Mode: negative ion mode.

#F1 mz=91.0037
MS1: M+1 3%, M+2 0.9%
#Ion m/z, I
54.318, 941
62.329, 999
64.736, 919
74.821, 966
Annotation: Tentative composition C2H3O4-. A better scan would help confirm this. Much of the strong signal is not assigned to this ion. Retention time: 7.2 min. Collision energy 57.

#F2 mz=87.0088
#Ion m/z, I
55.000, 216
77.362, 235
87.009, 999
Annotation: Tentative composition C3H3O3-. A better scan would help confirm this. Retention time: 7.2 min. Collision energy 57.

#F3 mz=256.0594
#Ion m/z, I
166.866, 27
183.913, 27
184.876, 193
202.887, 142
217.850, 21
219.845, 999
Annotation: Likely inorganic or metal-containing ion. The spectrum may be mixed. Retention time: 7.2 min. Collision energy 57.

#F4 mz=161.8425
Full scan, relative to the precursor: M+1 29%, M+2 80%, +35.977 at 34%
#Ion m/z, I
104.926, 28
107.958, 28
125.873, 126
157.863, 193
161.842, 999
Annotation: Likely inorganic or metal-containing ion. Retention time: 7.2 min. Collision energy 57.

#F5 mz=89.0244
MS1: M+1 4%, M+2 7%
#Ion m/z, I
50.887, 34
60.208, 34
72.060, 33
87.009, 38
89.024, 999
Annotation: Composition C3H5O3-; not identified further. A better scan would help confirm this. Retention time: 7.2 min. Collision energy 57.

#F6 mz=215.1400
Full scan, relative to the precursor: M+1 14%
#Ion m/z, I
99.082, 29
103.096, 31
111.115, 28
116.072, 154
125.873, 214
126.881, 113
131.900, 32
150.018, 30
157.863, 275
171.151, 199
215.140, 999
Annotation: Tentative composition C10H19N2O3-. Retention time: 7.3 min. Collision energy 57.

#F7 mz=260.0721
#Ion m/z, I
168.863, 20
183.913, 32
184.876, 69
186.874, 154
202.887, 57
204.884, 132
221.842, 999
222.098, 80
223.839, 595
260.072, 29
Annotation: Likely inorganic or metal-containing ion. The spectrum may be mixed. Retention time: 7.3 min. Collision energy 57.

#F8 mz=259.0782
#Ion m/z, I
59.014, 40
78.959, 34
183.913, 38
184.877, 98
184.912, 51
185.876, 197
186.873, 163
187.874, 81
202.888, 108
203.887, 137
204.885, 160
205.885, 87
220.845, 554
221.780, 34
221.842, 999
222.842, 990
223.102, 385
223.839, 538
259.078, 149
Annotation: Likely inorganic or metal-containing ion. Retention time: 7.3 min. Collision energy 57.

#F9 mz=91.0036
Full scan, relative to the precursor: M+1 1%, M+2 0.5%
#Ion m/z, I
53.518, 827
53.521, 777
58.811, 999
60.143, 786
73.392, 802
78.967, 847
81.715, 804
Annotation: Tentative composition C2H3O4-. A better scan would help confirm this. Much of the strong signal is not assigned to this ion. Retention time: 7.3 min. Collision energy 57.

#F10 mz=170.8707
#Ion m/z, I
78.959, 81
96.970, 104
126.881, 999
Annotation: Likely inorganic or metal-containing ion. Retention time: 7.3 min. Collision energy 57.

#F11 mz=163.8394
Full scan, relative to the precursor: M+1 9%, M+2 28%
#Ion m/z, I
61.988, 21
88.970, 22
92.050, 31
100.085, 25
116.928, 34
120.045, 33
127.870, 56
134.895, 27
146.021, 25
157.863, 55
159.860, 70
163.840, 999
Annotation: Likely inorganic or metal-containing ion. Retention time: 7.3 min. Collision energy 57.

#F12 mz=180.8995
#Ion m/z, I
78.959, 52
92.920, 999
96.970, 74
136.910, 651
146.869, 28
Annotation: Likely inorganic or metal-containing ion. Retention time: 7.3 min. Collision energy 57.

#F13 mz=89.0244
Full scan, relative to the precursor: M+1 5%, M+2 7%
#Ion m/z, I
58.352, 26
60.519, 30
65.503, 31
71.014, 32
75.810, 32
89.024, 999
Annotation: Composition C3H5O3-; not identified further. A better scan would help confirm this. Retention time: 7.3 min. Collision energy 57.

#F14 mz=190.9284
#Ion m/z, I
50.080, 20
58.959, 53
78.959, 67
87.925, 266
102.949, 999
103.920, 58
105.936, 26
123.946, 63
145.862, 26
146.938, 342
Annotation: Likely inorganic or metal-containing ion. Retention time: 7.3 min. Collision energy 57.

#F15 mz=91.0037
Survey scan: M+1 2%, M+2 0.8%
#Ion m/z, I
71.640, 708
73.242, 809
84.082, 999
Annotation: Tentative composition C2H3O4-. A better scan would help confirm this. Much of the strong signal is not assigned to this ion. Retention time: 7.3 min. Collision energy 57.

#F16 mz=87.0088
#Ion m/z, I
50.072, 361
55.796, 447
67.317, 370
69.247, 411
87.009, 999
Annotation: Tentative composition C3H3O3-. A better scan would help confirm this. Much of the strong signal is not assigned to this ion. Retention time: 7.4 min. Collision energy 57.

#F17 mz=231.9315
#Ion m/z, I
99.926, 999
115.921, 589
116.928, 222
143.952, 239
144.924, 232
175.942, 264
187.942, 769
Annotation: Likely inorganic or metal-containing ion. Retention time: 7.4 min. Collision energy 57.

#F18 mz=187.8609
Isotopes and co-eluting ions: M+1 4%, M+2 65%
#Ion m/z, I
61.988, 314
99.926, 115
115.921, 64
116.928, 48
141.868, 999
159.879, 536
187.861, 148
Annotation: Likely inorganic or metal-containing ion. Retention time: 7.4 min. Collision energy 57.

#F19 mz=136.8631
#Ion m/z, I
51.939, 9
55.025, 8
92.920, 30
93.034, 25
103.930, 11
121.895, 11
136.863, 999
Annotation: Likely inorganic or metal-containing ion. A better scan would help confirm this. Retention time: 7.4 min. Collision energy 57.

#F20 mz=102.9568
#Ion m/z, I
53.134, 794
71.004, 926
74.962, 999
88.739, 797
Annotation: Likely inorganic or metal-containing ion. A better scan would help confirm this. Retention time: 7.4 min. Collision energy 57.

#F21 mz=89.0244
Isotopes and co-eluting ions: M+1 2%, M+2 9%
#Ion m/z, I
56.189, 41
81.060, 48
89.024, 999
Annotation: Tentative composition C3H5O3-. A better scan would help confirm this. Retention time: 7.4 min. Collision energy 57.

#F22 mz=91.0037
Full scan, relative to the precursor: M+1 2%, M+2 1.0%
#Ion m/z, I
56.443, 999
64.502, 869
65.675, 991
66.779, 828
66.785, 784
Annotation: Tentative composition C2H3O4-. A better scan would help confirm this. Much of the strong signal is not assigned to this ion. Retention time: 7.4 min. Collision energy 57.

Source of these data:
Organism: Homo sapiens
Acquired on: Thermo Q Exactive HF hybrid Orbitrap
Preparation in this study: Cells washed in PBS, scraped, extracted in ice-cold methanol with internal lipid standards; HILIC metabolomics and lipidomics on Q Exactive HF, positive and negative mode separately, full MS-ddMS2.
Sample metadata: strain: A549; treatment: mock infection (DMEM only); material: A549 cells; time: 4 days; genotype: Human
Project: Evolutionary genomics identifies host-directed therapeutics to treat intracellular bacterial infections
